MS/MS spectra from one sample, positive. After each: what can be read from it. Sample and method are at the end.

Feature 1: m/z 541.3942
57.0342; 87 <C3H5O+>
57.0707; 53 <C4H9+>
59.0500; 999 <C3H7O+>
69.0706; 104 <C5H9+>
71.0862; 63 <C5H11+>
83.0859; 77 <C6H11+>
86.0970; 87
89.0602; 134 <C4H9O2+>
90.9773; 101
97.1016; 60 <C7H13+>
101.0600; 211 <C5H9O2+>
104.1076; 149
117.0915; 211 <C6H13O2+>
184.0738; 82
341.1448; 53
462.3355; 106
ID: Tentatively PPG (9), CC(O)COC(C)COC(C)COC(C)COC(C)COC(C)COC(C)COC(C)COC(C)CO (C27H56O10, [M+H]+). It comes off at 3728 s.
Possible structures for C27H56O10 [M+H]+ (probability): PPG (9), CC(O)COC(C)COC(C)COC(C)COC(C)COC(C)COC(C)COC(C)COC(C)CO, p=0.70; other, p=0.30

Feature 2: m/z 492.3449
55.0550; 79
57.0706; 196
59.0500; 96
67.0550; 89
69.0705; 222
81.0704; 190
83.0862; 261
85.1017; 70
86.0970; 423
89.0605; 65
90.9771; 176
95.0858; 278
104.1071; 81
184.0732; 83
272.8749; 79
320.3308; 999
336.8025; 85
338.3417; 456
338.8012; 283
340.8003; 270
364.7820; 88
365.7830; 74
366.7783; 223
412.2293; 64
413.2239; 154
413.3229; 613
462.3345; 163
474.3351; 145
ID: Composition C25H51NO6P+; not identified further. It comes off at 3729 s.

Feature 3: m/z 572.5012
55.0551; 37 <C4H7+>
57.0707; 114 <C4H9+>
59.0501; 241 <C3H7O+>
67.0550; 58 <C5H7+>
69.0705; 104 <C5H9+>
71.0859; 66 <C5H11+>
81.0703; 108 <C6H9+>
83.0861; 120 <C6H11+>
85.1016; 60 <C6H13+>
86.0968; 89 <C5H12N+>
89.0600; 78
90.9772; 82
93.0702; 78 <C7H9+>
95.0860; 105 <C7H11+>
97.1013; 38 <C7H13+>
104.1073; 65 <C5H14NO+>
107.0860; 28 <C8H11+>
109.1013; 30 <C8H13+>
111.1171; 33 <C8H15+>
117.0912; 30 <C6H13O2+>
121.1012; 36 <C9H13+>
131.0708; 26 <C6H11O3+>
133.0858; 39
135.1167; 25 <C10H15+>
184.0732; 70
290.2456; 97 <C17H33NNaO+>
462.3312; 59
572.5005; 999 <C35H67NNaO3+ precursor>
ID: Likely formula C35H67NO3 ([M+Na]+, ion C35H67NNaO3+). It comes off at 3729 s.

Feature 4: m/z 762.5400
55.0551; 108 <C4H7+>
57.0344; 51 <C3H5O+>
57.0707; 176 <C4H9+>
67.0549; 44 <C5H7+>
69.0706; 338 <C5H9+>
71.0735; 40
71.0862; 115 <C5H11+>
81.0703; 70 <C6H9+>
83.0861; 383 <C6H11+>
85.1018; 83 <C6H13+>
86.0970; 567 <C5H12N+>
95.0860; 80 <C7H11+>
97.1016; 344 <C7H13+>
109.1016; 47 <C8H13+>
111.1172; 169 <C8H15+>
121.1011; 32
123.1171; 34
125.1324; 40 <C9H17+>
146.9818; 999 <C2H5NaO4P+>
557.4926; 186 <C35H66NaO3+>
558.4961; 31
579.4747; 593
580.4788; 120
703.4664; 262
704.4722; 53
ID: Likely formula C42H78NO7P ([M+Na]+, ion C42H78NNaO7P+). It comes off at 3730 s.

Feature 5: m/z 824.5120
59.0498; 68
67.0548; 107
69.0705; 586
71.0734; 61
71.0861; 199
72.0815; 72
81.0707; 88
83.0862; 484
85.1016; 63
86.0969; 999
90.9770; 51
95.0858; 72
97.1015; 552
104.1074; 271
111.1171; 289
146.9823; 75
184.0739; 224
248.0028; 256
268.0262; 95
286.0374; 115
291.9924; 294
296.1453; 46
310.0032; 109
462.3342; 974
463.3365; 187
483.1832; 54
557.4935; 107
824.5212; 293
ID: By mass alone: 111.1171 C8H15+, 104.1074 C5H14NO+, 97.1015 C7H13+, 95.0858 C7H11+, 86.0969 C5H12N+, 85.1016 C6H13+, 83.0862 C6H11+, 72.0815 C4H10N+, 71.0861 C5H11+, 69.0705 C5H9+, 67.0548 C5H7+, 59.0498 C3H7O+. Possible markers: 104.1074 (choline). No formula scored well. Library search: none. It comes off at 3730 s.

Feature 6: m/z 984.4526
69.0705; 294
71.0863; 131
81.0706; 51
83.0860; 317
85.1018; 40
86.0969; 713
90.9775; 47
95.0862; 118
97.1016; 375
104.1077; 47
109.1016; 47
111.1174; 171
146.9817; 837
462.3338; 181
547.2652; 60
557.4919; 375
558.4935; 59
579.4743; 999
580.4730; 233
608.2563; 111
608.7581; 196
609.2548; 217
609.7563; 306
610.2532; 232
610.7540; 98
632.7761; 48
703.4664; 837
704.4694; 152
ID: By mass alone: 111.1174 C8H15+, 97.1016 C7H13+, 95.0862 C7H11+, 86.0969 C5H12N+, 83.0860 C6H11+, 81.0706 C6H9+, 71.0863 C5H11+, 69.0705 C5H9+. Possible markers: 86.0969 (leucine or isoleucine immonium). No formula scored well. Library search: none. It comes off at 3731 s.

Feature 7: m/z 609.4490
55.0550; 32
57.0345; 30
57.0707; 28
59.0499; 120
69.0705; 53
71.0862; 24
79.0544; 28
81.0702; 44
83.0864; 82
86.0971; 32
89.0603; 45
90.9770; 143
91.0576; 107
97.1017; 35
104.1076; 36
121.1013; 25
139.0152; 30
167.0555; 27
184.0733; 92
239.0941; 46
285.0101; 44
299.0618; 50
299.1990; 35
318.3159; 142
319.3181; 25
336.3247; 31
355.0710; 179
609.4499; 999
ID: By mass alone: 121.1013 C9H13+, 104.1076 C5H14NO+, 97.1017 C7H13+, 89.0603 C4H9O2+, 86.0971 C5H12N+, 81.0702 C6H9+, 79.0544 C6H7+, 71.0862 C5H11+, 69.0705 C5H9+. Possible markers: 104.1076 (choline), 89.0603 (polyethylene glycol unit). No formula scored well. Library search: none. It comes off at 3732 s.

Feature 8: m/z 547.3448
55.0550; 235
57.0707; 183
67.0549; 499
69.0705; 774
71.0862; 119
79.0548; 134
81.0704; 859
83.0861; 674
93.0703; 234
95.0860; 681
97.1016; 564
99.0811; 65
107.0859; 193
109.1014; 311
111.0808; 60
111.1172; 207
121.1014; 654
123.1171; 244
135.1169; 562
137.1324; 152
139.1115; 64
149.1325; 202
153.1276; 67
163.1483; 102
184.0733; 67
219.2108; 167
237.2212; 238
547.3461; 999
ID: By mass alone: 163.1483 C12H19+, 153.1276 C10H17O+, 149.1325 C11H17+, 137.1324 C10H17+, 135.1169 C10H15+, 123.1171 C9H15+, 121.1014 C9H13+, 111.1172 C8H15+, 111.0808 C7H11O+, 109.1014 C8H13+, 107.0859 C8H11+, 99.0811 C6H11O+, 97.1016 C7H13+, 95.0860 C7H11+, 93.0703 C7H9+, 83.0861 C6H11+, 81.0704 C6H9+, 79.0548 C6H7+, 71.0862 C5H11+, 69.0705 C5H9+, 67.0549 C5H7+. Candidate ion formulas, none certain: C32H51O5S+ 0.37; C26H52NaO10+ 0.10. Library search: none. It comes off at 3733 s.

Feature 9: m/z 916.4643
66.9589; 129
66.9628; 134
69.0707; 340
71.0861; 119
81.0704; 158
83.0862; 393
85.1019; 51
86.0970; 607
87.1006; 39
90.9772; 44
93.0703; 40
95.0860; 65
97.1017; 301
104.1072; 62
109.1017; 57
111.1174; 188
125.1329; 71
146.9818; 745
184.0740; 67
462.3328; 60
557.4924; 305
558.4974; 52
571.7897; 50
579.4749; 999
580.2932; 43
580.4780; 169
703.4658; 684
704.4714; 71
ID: By mass alone: 125.1329 C9H17+, 111.1174 C8H15+, 109.1017 C8H13+, 104.1072 C5H14NO+, 97.1017 C7H13+, 95.0860 C7H11+, 86.0970 C5H12N+, 85.1019 C6H13+, 83.0862 C6H11+, 81.0704 C6H9+, 71.0861 C5H11+. No formula scored well. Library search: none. It comes off at 3735 s.

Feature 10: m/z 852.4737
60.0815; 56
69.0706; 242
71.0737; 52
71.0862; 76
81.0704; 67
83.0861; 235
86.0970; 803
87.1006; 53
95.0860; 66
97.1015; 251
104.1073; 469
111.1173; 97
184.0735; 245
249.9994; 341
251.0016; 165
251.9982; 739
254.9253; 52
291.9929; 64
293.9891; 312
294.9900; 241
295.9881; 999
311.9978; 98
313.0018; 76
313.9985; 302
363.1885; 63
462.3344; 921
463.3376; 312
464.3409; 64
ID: By mass alone: 111.1173 C8H15+, 104.1073 C5H14NO+, 97.1015 C7H13+, 95.0860 C7H11+, 86.0970 C5H12N+, 83.0861 C6H11+, 81.0704 C6H9+, 71.0862 C5H11+, 69.0706 C5H9+. Possible markers: 104.1073 (choline). No formula scored well. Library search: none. It comes off at 3738 s.

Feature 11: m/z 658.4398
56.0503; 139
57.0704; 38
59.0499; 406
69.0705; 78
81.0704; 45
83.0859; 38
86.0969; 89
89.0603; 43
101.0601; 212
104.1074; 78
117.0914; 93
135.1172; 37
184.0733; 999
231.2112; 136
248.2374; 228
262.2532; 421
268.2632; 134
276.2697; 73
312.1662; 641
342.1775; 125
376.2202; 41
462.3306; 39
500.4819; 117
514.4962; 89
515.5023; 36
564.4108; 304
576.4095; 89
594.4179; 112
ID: By mass alone: 117.0914 C6H13O2+, 104.1074 C5H14NO+, 101.0601 C5H9O2+, 86.0969 C5H12N+, 69.0705 C5H9+. No formula scored well. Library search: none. It comes off at 3739 s.

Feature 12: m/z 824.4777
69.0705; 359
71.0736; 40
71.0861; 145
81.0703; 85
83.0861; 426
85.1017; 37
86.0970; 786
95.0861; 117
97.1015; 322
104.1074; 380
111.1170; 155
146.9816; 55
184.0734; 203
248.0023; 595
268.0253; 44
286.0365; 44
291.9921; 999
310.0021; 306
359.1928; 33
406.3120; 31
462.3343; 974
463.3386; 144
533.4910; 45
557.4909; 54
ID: By mass alone: 111.1170 C8H15+, 104.1074 C5H14NO+, 97.1015 C7H13+, 95.0861 C7H11+, 86.0970 C5H12N+, 83.0861 C6H11+, 81.0703 C6H9+, 71.0861 C5H11+, 69.0705 C5H9+. Possible markers: 104.1074 (choline). No formula scored well. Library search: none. It comes off at 3742 s.

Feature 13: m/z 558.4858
55.0549; 35 <C4H7+>
57.0341; 27 <C3H5O+>
57.0705; 40 <C4H9+>
59.0499; 279 <C3H7O+>
67.0547; 10
69.0705; 92 <C5H9+>
71.0862; 23 <C5H11+>
81.0703; 31 <C6H9+>
83.0861; 67 <C6H11+>
86.0969; 10
95.0859; 13 <C7H11+>
97.1017; 60 <C7H13+>
111.1171; 13 <C8H15+>
117.0914; 95 <C6H13O2+>
121.1020; 10
175.1330; 10
462.3351; 10
558.4857; 999 <C34H65NNaO3+ precursor>
ID: Likely the lipid Cer 34:2;O2 (C34H65NO3, [M+Na]+). Another ion of the same compound would help confirm this. It comes off at 3744 s.

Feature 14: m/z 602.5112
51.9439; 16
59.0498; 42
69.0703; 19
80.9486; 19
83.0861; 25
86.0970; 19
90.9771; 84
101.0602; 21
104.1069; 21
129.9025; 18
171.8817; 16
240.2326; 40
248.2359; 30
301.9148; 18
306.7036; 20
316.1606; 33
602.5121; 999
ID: By mass alone: 104.1069 C5H14NO+, 101.0602 C5H9O2+, 86.0970 C5H12N+, 83.0861 C6H11+, 69.0703 C5H9+, 59.0498 C3H7O+. Possible markers: 104.1069 (choline), 86.0970 (leucine or isoleucine immonium). No formula scored well. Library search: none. It comes off at 3745 s.

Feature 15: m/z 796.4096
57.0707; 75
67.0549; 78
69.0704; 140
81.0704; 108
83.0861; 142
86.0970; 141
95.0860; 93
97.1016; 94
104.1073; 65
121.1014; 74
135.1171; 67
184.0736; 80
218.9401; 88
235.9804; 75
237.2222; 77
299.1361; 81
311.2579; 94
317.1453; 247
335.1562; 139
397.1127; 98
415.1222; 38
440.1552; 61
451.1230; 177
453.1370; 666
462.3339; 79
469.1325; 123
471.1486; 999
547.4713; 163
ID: By mass alone: 135.1171 C10H15+, 121.1014 C9H13+, 104.1073 C5H14NO+, 97.1016 C7H13+, 95.0860 C7H11+, 86.0970 C5H12N+, 83.0861 C6H11+, 81.0704 C6H9+, 69.0704 C5H9+, 67.0549 C5H7+. No formula scored well. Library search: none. It comes off at 3747 s.

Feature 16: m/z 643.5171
55.0550; 38
59.0499; 53 <C3H7O+>
67.0549; 41 <C5H7+>
69.0706; 73 <C5H9+>
81.0703; 91 <C6H9+>
83.0861; 70 <C6H11+>
93.0705; 40 <C7H9+>
95.0859; 104 <C7H11+>
97.1017; 36
109.1014; 64 <C8H13+>
121.1014; 52 <C9H13+>
126.0313; 36
133.1014; 39
135.1169; 36
184.0733; 40 <C5H15NO4P+>
256.2644; 35
262.2527; 585 <C18H32N+>
263.2564; 40
280.2628; 210
312.1674; 37
500.4827; 999 <C34H62NO+ (C2H10NO4P lost)>
501.4854; 121
518.4926; 261
519.4979; 39
ID: Tentatively CCCCCCCCCC=CCCC=CC(O)C(COP(=O)(O)CCN)NC(=O)CCCCCCCCCCCCCCC or a related isomer (C36H71N2O5P, [M+H]+). It comes off at 3751 s.
Possible structures for C36H71N2O5P [M+H]+ (probability): CCCCCCCCCC=CCCC=CC(O)C(COP(=O)(O)CCN)NC(=O)CCCCCCCCCCCCCCC, p=0.28; other, p=0.72

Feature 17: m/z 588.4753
55.0550; 180 <C4H7+>
57.0342; 159 <C3H5O+>
57.0708; 180 <C4H9+>
59.0498; 622 <C3H7O+>
69.0705; 581 <C5H9+>
71.0860; 124 <C5H11+>
81.0703; 496 <C6H9+>
83.0860; 199 <C6H11+>
86.0969; 763 <C5H12N+>
89.0601; 207
90.9772; 271
93.0699; 161 <C7H9+>
94.1173; 113
95.0859; 224 <C7H11+>
96.0887; 123
97.1012; 133 <C7H13+>
104.1070; 240 <C5H14NO+>
111.1171; 193 <C8H15+>
117.0917; 132 <C6H13O2+>
139.0160; 216 <C5H8KO2+>
175.9409; 115
184.0740; 296 <C7H15KNO2+>
232.9684; 176
241.3001; 121
250.9791; 999
262.0164; 122
280.1780; 127
352.2519; 435
ID: Composition C35H67KNO3+; not identified further. Another ion of the same compound would help confirm this. It comes off at 3755 s.

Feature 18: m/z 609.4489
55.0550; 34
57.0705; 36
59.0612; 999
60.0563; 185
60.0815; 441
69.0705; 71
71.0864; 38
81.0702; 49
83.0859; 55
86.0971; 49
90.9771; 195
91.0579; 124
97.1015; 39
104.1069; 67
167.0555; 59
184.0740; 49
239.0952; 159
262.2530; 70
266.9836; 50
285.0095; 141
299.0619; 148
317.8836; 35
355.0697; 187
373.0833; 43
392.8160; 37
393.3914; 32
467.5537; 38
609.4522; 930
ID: Composition C37H62NaO5+; not identified further. This scan alone may not settle the call. Much of the strong signal is not assigned to this ion. It comes off at 3755 s.

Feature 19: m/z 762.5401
55.0551; 115 <C4H7+>
57.0344; 68 <C3H5O+>
57.0707; 221 <C4H9+>
67.0550; 50 <C5H7+>
67.0946; 44
69.0706; 424 <C5H9+>
71.0737; 58
71.0863; 135 <C5H11+>
81.0704; 94 <C6H9+>
83.0861; 432 <C6H11+>
85.1017; 79 <C6H13+>
86.0970; 666 <C5H12N+>
95.0860; 82 <C7H11+>
97.1016; 399 <C7H13+>
104.1072; 34
109.1015; 59 <C8H13+>
111.1171; 190 <C8H15+>
121.1013; 48 <C9H13+>
125.1325; 45 <C9H17+>
146.9818; 999 <C2H5NaO4P+>
184.0736; 53
462.3345; 52
557.4929; 213
558.4959; 40
579.4747; 665
580.4778; 105
703.4670; 310
704.4700; 61
ID: Likely formula C42H78NO7P ([M+Na]+, ion C42H78NNaO7P+). It comes off at 3763 s.

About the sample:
Species: Bathymodiolus puteoserpentis
Instrument: Q Exactive
Study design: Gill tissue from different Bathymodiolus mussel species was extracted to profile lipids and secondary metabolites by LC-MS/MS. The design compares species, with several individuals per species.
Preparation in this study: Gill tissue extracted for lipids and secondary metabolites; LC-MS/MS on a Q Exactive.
Material: gill tissue
Dataset: Bathymodiolus comp
Tags: metabolomics
